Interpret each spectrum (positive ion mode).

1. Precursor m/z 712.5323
109.1035 <4>
121.1007 <8> = C9H13+
147.1206 <6>
231.2058 <7>
232.2099 <5>
243.2121 <8>
248.2350 <14>
249.2456 <8>
260.2367 <100> = C18H30N+
261.2414 <41>
272.2575 <5> = C16H34NO2+
278.2470 <12> = C18H32NO+
502.4649 <5>
532.4667 <6>
533.4758 <5> = C31H65O6+
599.5166 <4>
650.2645 <4>
Interpretation: A weak lead: HexCer 34:3;O3, C40H73NO9, [M+H]+. Estimated probability 0.90. It comes off at 756 s.

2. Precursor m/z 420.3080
108.0453 <15>
110.0588 <6>
136.0385 <100> = C7H6NO2+
137.0416 <10>
154.0506 <9> = C7H8NO3+
206.0840 <4>
376.3200 <6> = C24H42NO2+ loss of CO2
402.2989 <19> = C25H40NO3+ loss of H2O
403.3055 <5>
420.3105 <60> = C25H42NO4+ (precursor)
Interpretation: C25H42NO4+; most likely C25H41NO4 as [M+H]+. No structure assigned. This scan alone may not settle the call. Estimated probability 0.78. It comes off at 759 s.

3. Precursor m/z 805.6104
184.0729 <14> = C9H12O4+•
405.2977 <100>
406.3015 <26>
420.3076 <4>
423.3083 <100>
424.3120 <25>
425.3112 <4>
Interpretation: Tentative composition C46H86NaO9+. Another ion of the same compound would help confirm this. Estimated probability 0.68. It comes off at 762 s.

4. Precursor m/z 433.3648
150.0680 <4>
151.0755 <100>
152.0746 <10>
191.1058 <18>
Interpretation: Tentative formulas, best first: C28H49O3+ 0.70. If right, neutral C28H48O3, [M+H]+. If C28H49O3+: peaks explained: 191.1058 C12H15O2+, 151.0755 C9H11O2+. It comes off at 769 s.

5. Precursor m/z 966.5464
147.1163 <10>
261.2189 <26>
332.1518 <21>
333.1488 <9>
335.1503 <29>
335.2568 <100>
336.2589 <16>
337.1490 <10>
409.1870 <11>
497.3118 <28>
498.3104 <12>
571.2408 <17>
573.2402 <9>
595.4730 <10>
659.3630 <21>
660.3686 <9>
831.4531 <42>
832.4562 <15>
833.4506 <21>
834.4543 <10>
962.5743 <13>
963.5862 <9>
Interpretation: Small ions: 147.1163 C11H15+. It comes off at 772 s.

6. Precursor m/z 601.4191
119.0858 <10> = C9H11+
121.1006 <7> = C9H13+
133.1010 <7> = C10H13+
145.1010 <13> = C11H13+
147.0803 <13> = C10H11O+
157.0998 <8>
159.1168 <8> = C12H15+
163.1101 <9>
165.0904 <45> = C10H13O2+
171.1144 <9>
181.1224 <11> = C11H17O2+
185.1336 <8>
187.1488 <7> = C14H19+
197.1307 <11>
203.1433 <31> = C14H19O+
207.1385 <9> = C13H19O2+
221.1541 <100> = C14H21O2+
222.1546 <14>
247.1666 <9>
299.1974 <9>
340.2402 <17> = C23H32O2+•
440.2914 <7>
Interpretation: Tentative composition C40H57O4+. Estimated probability 0.79. It comes off at 773 s.

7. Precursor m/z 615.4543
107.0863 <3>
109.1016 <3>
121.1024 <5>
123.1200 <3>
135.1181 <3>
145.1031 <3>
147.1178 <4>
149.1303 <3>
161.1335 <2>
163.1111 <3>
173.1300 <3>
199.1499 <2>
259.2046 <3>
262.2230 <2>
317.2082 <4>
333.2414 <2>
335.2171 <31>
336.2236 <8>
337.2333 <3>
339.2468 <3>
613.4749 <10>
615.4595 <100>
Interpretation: Tentative composition C36H64NaO6+. It comes off at 778 s.

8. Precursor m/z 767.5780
184.0764 <5>
201.1629 <4> = C15H21+
215.1791 <4> = C16H23+
221.1538 <5> = C14H21O2+
337.2726 <5> = C21H37O3+
339.2705 <7>
357.2784 <100> = C24H37O2+
358.2828 <28>
409.3277 <10>
Interpretation: [M+H]+ of C48H78O7; a weak lead is CC(CCC(=O)OC1CCC2(C)C(CCC3C2CC(O)C2(C)C(C(C)CCC(=O)O)CCC32)C1)C1CCC2C3CCC4CC(O)CCC4(C)C3CC(O)C12C or something close to it. Likely class: Steroids and steroid derivatives. Estimated probability 0.52. It comes off at 780 s.
Possible structures for C48H78O7 [M+H]+ (probability): CC(CCC(=O)OC1CCC2(C)C(C1)CC(O)C1C2CCC2(C)C(C(C)CCC(=O)O)CCC12)C1CCC2C3C(O)CC4CC(O)CCC4(C)C3CCC12C (0.12); CC(CCC(=O)OC1CCC2(C)C(CCC3C2CC(O)C2(C)C(C(C)CCC(=O)O)CCC32)C1)C1CCC2C3CCC4CC(O)CCC4(C)C3CC(O)C12C (0.08); CC(CCC(=O)O)C1CCC2C3C(O)CC4CC(OC(=O)CCC(C)C5CCC6C7CCC8CC(O)CCC8(C)C7CC(O)C56C)CCC4(C)C3CCC12C (0.03); CC(CCC(=O)OC1CCC2(C)C(C1)CC(O)C1C2CCC2(C)C(C(C)CCC(=O)O)CCC12)C1CCC2C3CC(O)C4CC(O)CCC4(C)C3CCC12C (0.03); CC(CCC(=O)OC1CC2CC(O)CCC2(C)C2CCC3(C)C(C(C)CCC(=O)O)CCC3C12)C1CCC2C3C(O)CC4CC(O)CCC4(C)C3CCC12C (0.03); something else (0.71)

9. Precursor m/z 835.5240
123.1163 <4> = C9H15+
184.0726 <6>
239.2361 <8> = C16H31O+
262.2533 <15>
263.2358 <7> = C18H31O+
280.2638 <7>
313.2747 <45> = C19H37O3+
314.2791 <15>
360.2268 <5>
422.3270 <13>
423.3298 <4>
573.4847 <6> = C37H65O4+
575.5024 <100> = C37H67O4+
576.5044 <36>
577.5071 <4>
654.4874 <4>
672.4944 <7>
673.4879 <6> = C37H69O10+
Interpretation: A weak lead: PI 34:2, C43H79O13P, [M+H]+. Estimated probability 0.65. It comes off at 784 s.

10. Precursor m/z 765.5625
163.1456 <5>
184.0710 <5>
245.1504 <10>
309.2571 <27> = C23H33+
310.2608 <4>
337.2534 <23> = C24H33O+
338.2532 <5>
355.2618 <100> = C24H35O2+
356.2671 <18>
357.2793 <36> = C24H37O2+
358.2789 <13>
373.2718 <19> = C24H37O3+
374.2737 <5>
729.5370 <20>
730.5517 <8>
Interpretation: Tentative composition C48H77O7+. Estimated probability 0.51. It comes off at 786 s.
Possible structures for C48H76O7 [M+H]+ (probability): CC(CCC(=O)OC1CCC2(C)C(CCC3C2CC(O)C2(C)C(C(C)CCC(=O)O)CCC32)C1)C1CCC2C3CCC4CC(O)CCC4(C)C3CC(=O)C12C (0.16); something else (0.84)

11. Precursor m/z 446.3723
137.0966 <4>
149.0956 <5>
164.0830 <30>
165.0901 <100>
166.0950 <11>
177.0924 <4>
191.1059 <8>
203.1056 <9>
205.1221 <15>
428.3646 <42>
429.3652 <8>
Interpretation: Mass differences fit H2O to 428.3646. Tentative formulas, best first: C25H53NO3P+ 0.32; C27H48N3O2+ 0.27. It comes off at 792 s.

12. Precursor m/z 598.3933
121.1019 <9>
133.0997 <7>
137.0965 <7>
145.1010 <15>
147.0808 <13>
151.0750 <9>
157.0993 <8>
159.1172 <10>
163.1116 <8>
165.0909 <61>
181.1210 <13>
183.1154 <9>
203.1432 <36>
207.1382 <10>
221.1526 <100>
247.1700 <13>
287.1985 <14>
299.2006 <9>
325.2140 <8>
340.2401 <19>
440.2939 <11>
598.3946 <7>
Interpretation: Small ions: 163.1116 C11H15O+, 159.1172 C12H15+, 145.1010 C11H13+, 137.0965 C9H13O+. It comes off at 796 s.

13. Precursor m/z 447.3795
137.0969 <5>
164.0806 <13>
165.0899 <100> = C10H13O2+
166.0947 <12>
205.1214 <5> = C13H17O2+
428.3674 <7>
Interpretation: Tentative composition C29H51O3+. Another ion of the same compound would help confirm this. Estimated probability 0.57. It comes off at 797 s.

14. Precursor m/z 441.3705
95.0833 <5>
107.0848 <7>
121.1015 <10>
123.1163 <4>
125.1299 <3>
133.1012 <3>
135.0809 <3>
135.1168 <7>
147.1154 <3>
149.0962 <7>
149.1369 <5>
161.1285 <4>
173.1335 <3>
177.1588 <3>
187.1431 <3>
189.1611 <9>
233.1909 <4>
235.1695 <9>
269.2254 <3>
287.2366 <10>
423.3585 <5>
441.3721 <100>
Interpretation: [M+H]+ of C30H48O2; a weak lead is 11-oxo-alpha-amyrin, CC1CCC2(C)CCC3(C)C(=CC(=O)C4C5(C)CCC(O)C(C)(C)C5CCC43C)C2C1C or something close to it. It comes off at 798 s.

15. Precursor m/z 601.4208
121.0994 <8>
145.1016 <21> = C11H13+
147.0788 <9>
151.0749 <11> = C9H11O2+
159.1172 <12> = C12H15+
165.0910 <52> = C10H13O2+
166.0941 <11>
173.0916 <7>
181.1193 <11>
185.1309 <14>
203.1428 <32> = C14H19O+
207.1380 <10> = C13H19O2+
211.1440 <10>
221.1534 <100> = C14H21O2+
222.1571 <23>
247.1665 <13>
286.1895 <9>
287.1975 <8>
325.2172 <8> = C22H29O2+
340.2378 <12> = C23H32O2+•
352.2433 <9>
440.2873 <13>
Interpretation: Tentative composition C40H57O4+. Estimated probability 0.79. It comes off at 799 s.

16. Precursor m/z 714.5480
250.2526 <13> = C17H32N+
262.2520 <100> = C18H32N+
263.2549 <20>
272.2567 <5> = C16H34NO2+
280.2636 <13> = C18H34NO+
516.4766 <13> = C34H62NO2+
517.4779 <5>
518.4923 <4> = C34H64NO2+
534.4872 <8> = C34H64NO3+
Interpretation: C40H76NO9+; most likely C40H75NO9 as [M+H]+. No structure assigned. Estimated probability 0.99. It comes off at 802 s.

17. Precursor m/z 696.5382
233.2258 <8> = C17H29+
250.2494 <7>
262.2534 <100> = C18H32N+
263.2546 <13>
272.2592 <7> = C16H34NO2+
280.2621 <14> = C18H34NO+
516.4747 <14> = C34H62NO2+
517.4715 <5>
518.4877 <6>
622.0296 <22>
623.0300 <4>
696.5425 <7> = C40H74NO8+ (precursor)
Interpretation: A weak lead: HexCer 34:3;O2, C40H73NO8, [M+H]+. This scan alone may not settle the call. Estimated probability 0.60. It comes off at 803 s.

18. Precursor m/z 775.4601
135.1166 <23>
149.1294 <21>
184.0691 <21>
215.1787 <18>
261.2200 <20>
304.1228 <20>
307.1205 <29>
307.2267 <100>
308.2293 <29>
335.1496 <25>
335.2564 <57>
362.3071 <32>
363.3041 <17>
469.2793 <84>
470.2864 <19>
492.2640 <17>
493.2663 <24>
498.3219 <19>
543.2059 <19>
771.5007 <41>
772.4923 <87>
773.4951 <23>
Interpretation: Small ions: 135.1166 C10H15+. It comes off at 807 s.

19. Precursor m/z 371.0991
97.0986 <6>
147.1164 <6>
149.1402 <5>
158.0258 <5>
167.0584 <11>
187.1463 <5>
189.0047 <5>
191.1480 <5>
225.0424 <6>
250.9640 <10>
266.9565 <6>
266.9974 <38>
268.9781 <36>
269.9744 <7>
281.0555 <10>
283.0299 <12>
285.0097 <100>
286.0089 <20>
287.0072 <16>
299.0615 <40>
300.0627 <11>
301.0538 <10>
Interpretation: Likely siloxane background ion. Estimated probability 0.95. It comes off at 814 s.

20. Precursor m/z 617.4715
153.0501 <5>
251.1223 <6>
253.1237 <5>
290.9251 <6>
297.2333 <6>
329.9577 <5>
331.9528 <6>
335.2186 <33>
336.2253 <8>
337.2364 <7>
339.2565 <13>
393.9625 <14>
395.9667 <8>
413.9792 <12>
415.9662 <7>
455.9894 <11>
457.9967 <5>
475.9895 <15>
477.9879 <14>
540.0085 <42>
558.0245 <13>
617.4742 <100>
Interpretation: Tentative composition C36H66NaO6+. This scan alone may not settle the call. Some main peaks are unassigned, so the spectrum may be mixed. It comes off at 824 s.

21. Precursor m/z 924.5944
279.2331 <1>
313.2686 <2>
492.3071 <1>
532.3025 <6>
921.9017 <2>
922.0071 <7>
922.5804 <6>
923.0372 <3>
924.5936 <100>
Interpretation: Tentative composition C50H87NO12P+. This scan alone may not settle the call. It comes off at 825 s.

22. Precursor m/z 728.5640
149.1294 <5>
177.1703 <5>
247.2408 <6> = C18H31+
248.2433 <5>
250.2484 <5>
259.2373 <7>
262.2499 <5>
264.2641 <5>
265.2663 <5>
272.2593 <12>
276.2672 <100> = C19H34N+
277.2697 <16>
278.2766 <9>
294.2783 <10> = C19H36NO+
313.2728 <7> = C19H37O3+
338.3004 <5>
368.3221 <11>
530.4877 <23>
532.5027 <7>
548.5099 <9>
685.4521 <12>
686.4359 <6>
Interpretation: Likely the lipid HexCer 35:2;O3 (C41H77NO9, [M+H]+). This scan alone may not settle the call. Estimated probability 0.71. It comes off at 831 s.

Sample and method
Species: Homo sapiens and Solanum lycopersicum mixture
Acquired on: maXis
Preparation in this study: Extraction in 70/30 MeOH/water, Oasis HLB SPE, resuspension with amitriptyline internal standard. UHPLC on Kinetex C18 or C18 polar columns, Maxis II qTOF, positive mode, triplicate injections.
Extract: 70/30 methanol/water, SPE Oasis HLB
Material: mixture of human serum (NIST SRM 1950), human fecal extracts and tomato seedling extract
Serum percent: 0
Study: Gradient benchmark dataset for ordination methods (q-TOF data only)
